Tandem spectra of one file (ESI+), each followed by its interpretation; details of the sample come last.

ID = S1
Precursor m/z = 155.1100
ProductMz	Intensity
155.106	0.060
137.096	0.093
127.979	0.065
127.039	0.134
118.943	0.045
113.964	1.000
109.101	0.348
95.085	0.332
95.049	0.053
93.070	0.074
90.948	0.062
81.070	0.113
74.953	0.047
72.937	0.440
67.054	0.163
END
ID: Not annotated. Elutes at 302 s.

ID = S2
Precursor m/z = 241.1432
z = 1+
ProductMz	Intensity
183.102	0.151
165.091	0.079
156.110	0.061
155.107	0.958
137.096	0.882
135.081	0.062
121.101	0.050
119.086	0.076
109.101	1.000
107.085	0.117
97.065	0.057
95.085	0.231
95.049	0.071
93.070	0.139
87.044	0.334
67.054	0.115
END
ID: C13H21O4+; most likely C13H20O4 as [M+H]+. No structure assigned. Elutes at 300 s.
Annotated peaks: m/z 67.054 C5H7+; m/z 87.044 C4H7O2+; m/z 93.070 C7H9+; m/z 95.049 C6H7O+; m/z 95.085 C7H11+; m/z 97.065 C6H9O+; m/z 107.085 C8H11+; m/z 109.101 C8H13+; m/z 119.086 C9H11+; m/z 121.101 C9H13+; m/z 135.081 C9H11O+; m/z 137.096 C9H13O+; m/z 155.107 C9H15O2+; m/z 165.091 C10H13O2+; m/z 183.102 C10H15O3+

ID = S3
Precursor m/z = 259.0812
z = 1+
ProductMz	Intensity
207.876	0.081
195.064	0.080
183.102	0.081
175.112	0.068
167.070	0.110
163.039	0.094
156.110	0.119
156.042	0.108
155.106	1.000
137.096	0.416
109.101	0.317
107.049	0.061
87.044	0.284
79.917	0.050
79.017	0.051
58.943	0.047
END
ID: Ranked ion formulas (unconfirmed): C11H15O7+ (78% of fragment height). If right, neutral C11H14O7, [M+H]+. If C11H15O7+: peaks explained: 195.064 C10H11O4+, 167.070 C9H11O3+, 163.039 C9H7O3+, 137.096 C9H13O+, 109.101 C8H13+, 107.049 C7H7O+, 87.044 C4H7O2+, 79.017 C5H3O+. Elutes at 296 s.

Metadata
Listed for the study as a whole: Bacteria, Fungi
Acquired on: Q Exactive Plus
Method: reverse phase LC-MS/MS, Q Exactive Plus
Extract: 50% methanol soak
Material: wood shavings extract
Project: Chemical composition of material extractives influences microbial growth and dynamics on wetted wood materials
Keywords: metabolomics, built environment, wood
MassIVE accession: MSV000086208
